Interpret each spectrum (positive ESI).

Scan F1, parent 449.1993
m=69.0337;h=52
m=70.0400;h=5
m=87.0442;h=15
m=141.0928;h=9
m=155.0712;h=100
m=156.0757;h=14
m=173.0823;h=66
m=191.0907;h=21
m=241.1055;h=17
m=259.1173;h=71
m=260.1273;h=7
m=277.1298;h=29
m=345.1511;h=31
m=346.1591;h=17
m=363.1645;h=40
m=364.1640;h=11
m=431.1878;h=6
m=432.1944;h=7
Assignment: Tentatively CC(O)CC(=O)OC(C)CC(=O)OC(C)CC(=O)OC(C)CC(=O)OC(C)CC(=O)O (C20H32O11, [M+H]+). Estimated probability 0.65. Elutes at 102 s.
Candidates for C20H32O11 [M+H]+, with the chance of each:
CC(O)CC(=O)OC(C)CC(=O)OC(C)CC(=O)OC(C)CC(=O)OC(C)CC(=O)O: 0.65
none of these: 0.35
Fragment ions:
69.0337 = C4H5O+
87.0442 = C4H7O2+
155.0712 = C8H11O3+
191.0907 = C8H15O5+
241.1055 = C12H17O5+
259.1173 = C12H19O6+
277.1298 = C12H21O7+
345.1511 = C16H25O8+
363.1645 = C16H27O9+ loss of C4H6O2
431.1878 = C20H31O10+ loss of H2O

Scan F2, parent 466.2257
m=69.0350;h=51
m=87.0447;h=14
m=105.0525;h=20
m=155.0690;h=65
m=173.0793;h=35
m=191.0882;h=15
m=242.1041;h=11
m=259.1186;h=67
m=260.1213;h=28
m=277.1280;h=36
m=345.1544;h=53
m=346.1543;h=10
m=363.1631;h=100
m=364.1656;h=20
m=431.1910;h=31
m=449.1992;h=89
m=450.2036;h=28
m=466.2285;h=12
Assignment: Tentatively CC(O)CC(=O)OC(C)CC(=O)OC(C)CC(=O)OC(C)CC(=O)OC(C)CC(=O)O (C20H32O11, [M+NH4]+). A better scan would help confirm this. Estimated probability 0.62. Elutes at 102 s.
Candidates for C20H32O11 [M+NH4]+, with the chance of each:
CC(O)CC(=O)OC(C)CC(=O)OC(C)CC(=O)OC(C)CC(=O)OC(C)CC(=O)O: 0.62
none of these: 0.38
Fragment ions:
87.0447 = C4H7O2+
155.0690 = C8H11O3+
173.0793 = C8H13O4+
259.1186 = C12H19O6+
277.1280 = C12H21O7+
345.1544 = C16H25O8+
363.1631 = C16H27O9+
431.1910 = C20H31O10+ loss of H2O + NH3
449.1992 = C20H33O11+ loss of NH3
466.2285 = C20H36NO11+ (precursor)

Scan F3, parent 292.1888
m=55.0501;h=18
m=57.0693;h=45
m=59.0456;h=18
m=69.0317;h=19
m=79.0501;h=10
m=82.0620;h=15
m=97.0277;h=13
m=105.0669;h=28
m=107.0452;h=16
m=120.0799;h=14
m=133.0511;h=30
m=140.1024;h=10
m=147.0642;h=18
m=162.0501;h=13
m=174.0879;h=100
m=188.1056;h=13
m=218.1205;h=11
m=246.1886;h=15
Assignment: Best ion formula, uncertain: C17H26NO3+. A better scan would help confirm this. Much of the strong signal is not assigned to this ion. Elutes at 106 s.

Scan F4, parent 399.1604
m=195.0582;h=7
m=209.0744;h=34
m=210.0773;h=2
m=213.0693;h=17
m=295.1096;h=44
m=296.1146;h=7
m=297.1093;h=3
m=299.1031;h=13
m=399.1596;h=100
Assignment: Composition C17H28NaO9+; not identified further. A better scan would help confirm this. Elutes at 107 s.

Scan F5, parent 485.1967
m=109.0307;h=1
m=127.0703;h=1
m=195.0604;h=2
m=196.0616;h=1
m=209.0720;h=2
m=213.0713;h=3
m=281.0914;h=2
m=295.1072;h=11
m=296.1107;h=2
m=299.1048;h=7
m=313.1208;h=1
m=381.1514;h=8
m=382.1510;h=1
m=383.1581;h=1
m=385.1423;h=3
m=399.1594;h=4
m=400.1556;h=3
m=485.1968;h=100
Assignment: Composition C21H34NaO11+; not identified further. A better scan would help confirm this. Elutes at 107 s.

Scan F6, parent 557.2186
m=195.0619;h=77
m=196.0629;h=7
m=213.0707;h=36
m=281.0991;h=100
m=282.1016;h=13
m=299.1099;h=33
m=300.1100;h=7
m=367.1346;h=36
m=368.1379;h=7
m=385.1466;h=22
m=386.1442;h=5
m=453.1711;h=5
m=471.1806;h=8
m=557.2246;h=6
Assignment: [M+Na]+ of C24H38O13, probably CC(O)CC(=O)OC(C)CC(=O)OC(C)CC(=O)OC(C)CC(=O)OC(C)CC(=O)OC(C)CC(=O)O. Estimated probability 0.78. Elutes at 110 s.
Candidates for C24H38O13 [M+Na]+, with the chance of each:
CC(O)CC(=O)OC(C)CC(=O)OC(C)CC(=O)OC(C)CC(=O)OC(C)CC(=O)OC(C)CC(=O)O: 0.78
none of these: 0.22
Fragment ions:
195.0619 = C8H12NaO4+
557.2246 = C24H38NaO13+ (precursor)

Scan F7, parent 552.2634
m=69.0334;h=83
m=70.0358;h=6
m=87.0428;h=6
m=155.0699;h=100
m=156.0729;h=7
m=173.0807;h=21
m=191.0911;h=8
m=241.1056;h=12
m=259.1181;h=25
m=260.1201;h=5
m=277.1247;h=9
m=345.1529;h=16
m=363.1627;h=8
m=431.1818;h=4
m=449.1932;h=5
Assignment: [M+NH4]+ of C24H38O13, probably CC(O)CC(=O)OC(C)CC(=O)OC(C)CC(=O)OC(C)CC(=O)OC(C)CC(=O)OC(C)CC(=O)O. Class: Carboxylic acids and derivatives. Estimated probability 0.77. Elutes at 110 s.
Candidates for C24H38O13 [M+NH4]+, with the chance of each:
CC(O)CC(=O)OC(C)CC(=O)OC(C)CC(=O)OC(C)CC(=O)OC(C)CC(=O)OC(C)CC(=O)O: 0.77
none of these: 0.23
Fragment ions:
69.0334 = C4H5O+
87.0428 = C4H7O2+
155.0699 = C8H11O3+
173.0807 = C8H13O4+
191.0911 = C8H15O5+
241.1056 = C12H17O5+
259.1181 = C12H19O6+
277.1247 = C12H21O7+
345.1529 = C16H25O8+
363.1627 = C16H27O9+

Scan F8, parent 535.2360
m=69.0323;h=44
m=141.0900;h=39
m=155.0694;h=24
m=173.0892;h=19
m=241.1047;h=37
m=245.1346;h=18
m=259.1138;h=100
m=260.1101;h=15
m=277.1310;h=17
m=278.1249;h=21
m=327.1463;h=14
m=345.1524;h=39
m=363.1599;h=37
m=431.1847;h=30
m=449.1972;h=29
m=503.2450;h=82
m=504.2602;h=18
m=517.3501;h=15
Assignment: Best ion formula, uncertain: C24H39O13+. A better scan would help confirm this. Elutes at 111 s.

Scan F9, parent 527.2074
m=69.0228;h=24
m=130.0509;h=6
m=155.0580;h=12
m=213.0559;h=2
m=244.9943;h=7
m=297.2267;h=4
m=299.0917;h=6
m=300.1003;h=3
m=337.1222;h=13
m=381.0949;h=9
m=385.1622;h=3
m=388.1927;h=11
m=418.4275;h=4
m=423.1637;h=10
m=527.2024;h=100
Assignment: Composition C23H36NaO12+; not identified further. Another ion of the same compound would help confirm this. Elutes at 114 s.

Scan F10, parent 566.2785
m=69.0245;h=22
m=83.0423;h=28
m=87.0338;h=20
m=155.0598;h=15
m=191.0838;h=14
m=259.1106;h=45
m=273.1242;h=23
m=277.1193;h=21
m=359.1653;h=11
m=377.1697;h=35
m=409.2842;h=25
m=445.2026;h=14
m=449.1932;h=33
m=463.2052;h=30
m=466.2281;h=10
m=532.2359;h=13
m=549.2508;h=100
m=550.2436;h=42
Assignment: Composition C25H44NO13+; not identified further. A better scan would help confirm this. Estimated probability 0.97. Elutes at 116 s.
Fragment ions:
191.0838 = C15H11+
259.1106 = C19H15O+
273.1242 = C20H17O+
277.1193 = C19H17O2+
359.1653 = C17H27O8+
445.2026 = C21H33O10+
466.2281 = C20H36NO11+
532.2359 = C24H38NO12+ loss of CH6O
549.2508 = C25H41O13+ loss of NH3
550.2436 = C24H40NO13+ loss of CH4

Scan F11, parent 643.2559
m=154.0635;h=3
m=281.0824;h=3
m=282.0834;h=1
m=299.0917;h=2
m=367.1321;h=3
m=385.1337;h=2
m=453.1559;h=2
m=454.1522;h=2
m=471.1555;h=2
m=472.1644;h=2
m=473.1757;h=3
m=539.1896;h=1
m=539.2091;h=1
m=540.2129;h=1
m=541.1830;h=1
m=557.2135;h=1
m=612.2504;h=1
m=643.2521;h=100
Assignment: [M+Na]+ of C28H44O15, probably CC(O)CC(=O)OC(C)CC(=O)OC(C)CC(=O)OC(C)CC(=O)OC(C)CC(=O)OC(C)CC(=O)OC(C)CC(=O)O. Class: Carboxylic acids and derivatives. A better scan would help confirm this. Estimated probability 0.75. Elutes at 118 s.
Candidates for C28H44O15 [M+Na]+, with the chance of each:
CC(O)CC(=O)OC(C)CC(=O)OC(C)CC(=O)OC(C)CC(=O)OC(C)CC(=O)OC(C)CC(=O)OC(C)CC(=O)O: 0.75
none of these: 0.25
Fragment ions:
299.0917 = C17H15O5+
367.1321 = C16H24NaO8+
473.1757 = C25H29O9+
541.1830 = C23H34NaO13+
557.2135 = C24H38NaO13+ loss of C4H6O2
643.2521 = C28H44NaO15+ (precursor)

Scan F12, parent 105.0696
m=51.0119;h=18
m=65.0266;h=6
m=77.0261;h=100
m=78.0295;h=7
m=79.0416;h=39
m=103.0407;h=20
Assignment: Best ion formula, uncertain: C8H9+. A better scan would help confirm this. Much of the strong signal is not assigned to this ion. Elutes at 118 s.

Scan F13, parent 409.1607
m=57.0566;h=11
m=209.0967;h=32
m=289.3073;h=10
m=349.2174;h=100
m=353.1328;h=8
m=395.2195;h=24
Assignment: Best ion formula, uncertain: C22H26NaO6+. A better scan would help confirm this. Elutes at 121 s.

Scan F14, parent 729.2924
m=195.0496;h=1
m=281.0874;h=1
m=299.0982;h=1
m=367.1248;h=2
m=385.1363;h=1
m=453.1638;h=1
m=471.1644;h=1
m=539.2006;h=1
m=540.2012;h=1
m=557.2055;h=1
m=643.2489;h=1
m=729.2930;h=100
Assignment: Ion C32H50NaO17+, likely [M+Na]+ of C32H50O17; structure open. A better scan would help confirm this. Estimated probability 0.82. Elutes at 122 s.
Candidates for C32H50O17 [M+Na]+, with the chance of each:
CC(O)CC(=O)OC(C)CC(=O)OC(C)CC(=O)OC(C)CC(=O)OC(C)CC(=O)OC(C)CC(=O)OC(C)CC(=O)OC(C)CC(=O)O (in silico): 0.17
none of these: 0.83
Fragment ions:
195.0496 = C6H11O7+
281.0874 = C10H17O9+
299.0982 = C10H19O10+
367.1248 = C14H23O11+
539.2006 = C22H35O15+
643.2489 = C28H44NaO15+ loss of C4H6O2
729.2930 = C32H50NaO17+ (precursor)

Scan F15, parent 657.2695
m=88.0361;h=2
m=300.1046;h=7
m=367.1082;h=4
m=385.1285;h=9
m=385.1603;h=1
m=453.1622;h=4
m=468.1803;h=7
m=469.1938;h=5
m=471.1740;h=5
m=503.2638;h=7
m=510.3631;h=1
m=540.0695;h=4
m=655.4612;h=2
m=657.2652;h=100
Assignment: Ion C29H46NaO15+, likely [M+Na]+ of C29H46O15; structure open. Class: Carboxylic acids and derivatives. Another ion of the same compound would help confirm this. Estimated probability 0.74. Elutes at 122 s.
Fragment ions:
367.1082 = C10H23O14+
385.1285 = C12H26NaO12+
385.1603 = C20H26NaO6+
453.1622 = C18H29O13+
469.1938 = C19H33O13+
471.1740 = C18H31O14+
657.2652 = C29H46NaO15+ (precursor)

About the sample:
Sample origin: Antarctic bacteria
Mass spectrometer: Agilent QTOF
Preparation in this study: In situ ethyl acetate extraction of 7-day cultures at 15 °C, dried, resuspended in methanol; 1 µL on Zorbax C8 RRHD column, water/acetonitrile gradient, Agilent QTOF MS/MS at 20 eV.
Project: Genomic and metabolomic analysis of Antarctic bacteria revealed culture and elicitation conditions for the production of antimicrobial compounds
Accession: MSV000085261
